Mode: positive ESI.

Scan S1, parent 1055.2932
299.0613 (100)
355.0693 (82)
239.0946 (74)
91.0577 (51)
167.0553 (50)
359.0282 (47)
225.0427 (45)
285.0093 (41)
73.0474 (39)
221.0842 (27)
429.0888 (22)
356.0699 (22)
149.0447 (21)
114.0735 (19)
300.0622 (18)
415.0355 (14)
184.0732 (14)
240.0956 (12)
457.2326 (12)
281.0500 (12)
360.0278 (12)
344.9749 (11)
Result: Fragments with one fitting formula: 149.0447 C5H9O5+. RT = 565 s

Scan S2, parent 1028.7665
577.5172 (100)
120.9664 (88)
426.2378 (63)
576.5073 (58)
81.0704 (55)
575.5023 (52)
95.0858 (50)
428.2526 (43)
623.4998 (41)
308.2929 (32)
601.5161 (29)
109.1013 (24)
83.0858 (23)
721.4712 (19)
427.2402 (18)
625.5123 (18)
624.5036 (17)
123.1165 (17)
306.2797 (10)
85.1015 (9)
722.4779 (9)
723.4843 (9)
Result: Fragments with one fitting formula: 109.1013 C8H13+, 95.0858 C7H11+, 85.1015 C6H13+, 83.0858 C6H11+, 81.0704 C6H9+. RT = 574 s

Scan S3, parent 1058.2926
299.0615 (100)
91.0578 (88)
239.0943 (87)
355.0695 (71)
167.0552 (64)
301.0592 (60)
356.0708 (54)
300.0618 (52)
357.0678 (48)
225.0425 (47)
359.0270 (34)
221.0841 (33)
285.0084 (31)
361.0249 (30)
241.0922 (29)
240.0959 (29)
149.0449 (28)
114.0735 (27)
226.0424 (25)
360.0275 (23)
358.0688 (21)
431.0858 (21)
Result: Fragments with one fitting formula: 149.0449 C5H9O5+. RT = 601 s

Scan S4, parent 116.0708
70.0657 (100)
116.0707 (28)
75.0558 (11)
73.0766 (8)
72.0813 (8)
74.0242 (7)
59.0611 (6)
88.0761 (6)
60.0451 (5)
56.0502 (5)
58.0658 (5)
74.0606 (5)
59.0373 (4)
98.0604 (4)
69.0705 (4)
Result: Tentatively Proline, O=C(O)C1CCCN1 (C5H9NO2, [M+H]+). (p = 0.64). RT = 623 s.
Assigned peaks: 116.0707: C5H10NO2+ precursor; 98.0604: C5H8NO+ (loss of H2O); 88.0761: C4H10NO+ (loss of CO); 74.0606: C3H8NO+ (loss of C2H2O); 74.0242: C2H4NO2+ (loss of C3H6); 72.0813: C4H10N+ (loss of CO2); 70.0657: C4H8N+ (loss of CH2O2); 60.0451: C2H6NO+ (loss of C3H4O); 58.0658: C3H8N+ (loss of C2H2O2); 56.0502: C3H6N+ (loss of C2H4O2)
Structure candidates for C5H9NO2 [M+H]+, most likely first: Proline, O=C(O)C1CCCN1 0.64; 2-(prop-1-enylamino)acetic acid, CC=CNCC(=O)O 0.05; none of these 0.31

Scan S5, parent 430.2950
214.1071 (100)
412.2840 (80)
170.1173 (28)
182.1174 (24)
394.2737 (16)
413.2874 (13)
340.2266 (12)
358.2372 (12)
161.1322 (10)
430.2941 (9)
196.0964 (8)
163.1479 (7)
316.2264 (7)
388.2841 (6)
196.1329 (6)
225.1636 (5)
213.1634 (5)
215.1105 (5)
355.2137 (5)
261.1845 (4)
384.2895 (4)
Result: Likely CCC(C)c1c(O)c(C(=O)C2C3C(C)CC(C)CC3C=CC2C2(C)OC2C)c(O)n1C (C26H39NO4, [M+H]+). (p = 0.74). RT = 626 s.
Assigned peaks: 430.2941: C26H40NO4+ precursor; 394.2737: C26H36NO2+ (loss of 2 H2O); 388.2841: C24H38NO3+ (loss of C2H2O); 384.2895: C25H38NO2+ (loss of CH2O2); 261.1845: C17H25O2+ (*C(=O)C1C2C(C)CC(C)CC2C=CC1C1(C)OC1C); 225.1636: C17H21+; 214.1071: C10H16NO4+; 213.1634: C16H21+; 196.1329: C11H18NO2+; 196.0964: C10H14NO3+ (*C(=O)c1c(O)c(C(C)CC)n(C)c1O); 182.1174: C10H16NO2+; 170.1173: C9H16NO2+ (*c1c(O)c(C(C)CC)n(C)c1O); 163.1479: C12H19+; 161.1322: C12H17+
Structure candidates for C26H39NO4 [M+H]+, most likely first: CCC(C)c1c(O)c(C(=O)C2C3C(C)CC(C)CC3C=CC2C2(C)OC2C)c(O)n1C 0.74; C=C(C(C)O)C1C=CC2CC(C)CC(C)C2C1C(O)=C1C(=O)C(C(C)CC)N(C)C1=O 0.08; CC1=CC2CC(C)CC(C)C2C(C(=O)C2=C(O)C(C(C)C)N(C)C2=O)C1C1(C)OC1C 0.03; none of these 0.15

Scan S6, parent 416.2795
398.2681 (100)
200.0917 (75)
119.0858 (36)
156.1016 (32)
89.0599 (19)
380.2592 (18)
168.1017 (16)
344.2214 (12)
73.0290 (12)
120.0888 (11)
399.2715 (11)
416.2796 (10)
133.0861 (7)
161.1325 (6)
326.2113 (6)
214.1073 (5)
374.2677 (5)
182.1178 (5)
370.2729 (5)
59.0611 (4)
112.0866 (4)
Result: Ion C25H38NO4+, likely [M+H]+ of C25H37NO4; structure open. (p = 0.98). RT = 629 s.
Assigned peaks: 416.2796: C25H38NO4+ precursor; 380.2592: C25H34NO2+ (loss of 2 H2O); 326.2113: C21H28NO2+ (loss of C4H10O2); 214.1073: C10H16NO4+; 200.0917: C9H14NO4+; 182.1178: C10H16NO2+; 168.1017: C9H14NO2+; 161.1325: C12H17+; 156.1016: C8H14NO2+; 119.0858: C9H11+; 73.0290: C3H5O2+
Structure candidates for C25H37NO4 [M+H]+, most likely first: CC1CC(C)C2C(C=CC(C3(C)OC3C)C2C(=O)C2=C(O)C(C(C)C)N(C)C2=O)C1 0.27; none of these 0.73

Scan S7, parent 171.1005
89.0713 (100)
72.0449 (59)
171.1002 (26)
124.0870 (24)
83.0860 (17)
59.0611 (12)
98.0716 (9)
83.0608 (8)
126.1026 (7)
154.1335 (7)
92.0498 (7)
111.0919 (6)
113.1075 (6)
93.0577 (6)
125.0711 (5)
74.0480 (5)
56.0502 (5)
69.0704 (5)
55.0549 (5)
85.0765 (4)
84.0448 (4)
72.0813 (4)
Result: Fragments with one fitting formula: 126.1026 C6H12N3+, 125.0711 C6H9N2O+, 124.0870 C6H10N3+, 113.1075 C6H13N2+, 111.0919 C6H11N2+, 98.0716 C4H8N3+, 92.0498 C6H6N+, 83.0860 C6H11+. RT = 635 s

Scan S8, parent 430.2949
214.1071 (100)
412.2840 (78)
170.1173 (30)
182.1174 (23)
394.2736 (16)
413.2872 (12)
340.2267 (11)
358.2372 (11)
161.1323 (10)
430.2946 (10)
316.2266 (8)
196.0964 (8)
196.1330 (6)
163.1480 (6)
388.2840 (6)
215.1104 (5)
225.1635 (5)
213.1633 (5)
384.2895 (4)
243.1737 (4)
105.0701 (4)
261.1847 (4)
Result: Likely CCC(C)c1c(O)c(C(=O)C2C3C(C)CC(C)CC3C=CC2C2(C)OC2C)c(O)n1C (C26H39NO4, [M+H]+). (p = 0.74). RT = 658 s.
Assigned peaks: 430.2946: C26H40NO4+ precursor; 394.2736: C26H36NO2+ (loss of 2 H2O); 384.2895: C25H38NO2+ (loss of CH2O2); 261.1847: C17H25O2+ (*C(=O)C1C2C(C)CC(C)CC2C=CC1C1(C)OC1C); 225.1635: C17H21+; 214.1071: C10H16NO4+; 213.1633: C16H21+; 196.1330: C11H18NO2+; 196.0964: C10H14NO3+ (*C(=O)c1c(O)c(C(C)CC)n(C)c1O); 182.1174: C10H16NO2+; 170.1173: C9H16NO2+ (*c1c(O)c(C(C)CC)n(C)c1O); 163.1480: C12H19+; 161.1323: C12H17+; 105.0701: C8H9+
Structure candidates for C26H39NO4 [M+H]+, most likely first: CCC(C)c1c(O)c(C(=O)C2C3C(C)CC(C)CC3C=CC2C2(C)OC2C)c(O)n1C 0.74; C=C(C(C)O)C1C=CC2CC(C)CC(C)C2C1C(O)=C1C(=O)C(C(C)CC)N(C)C1=O 0.08; CC1=CC2CC(C)CC(C)C2C(C(=O)C2=C(O)C(C(C)C)N(C)C2=O)C1C1(C)OC1C 0.03; none of these 0.15

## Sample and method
Instrument: Q Exactive
Method: C18 positive ESI Q Exactive Plus
Run type: standard
Data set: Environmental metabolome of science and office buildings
Keywords: built environment
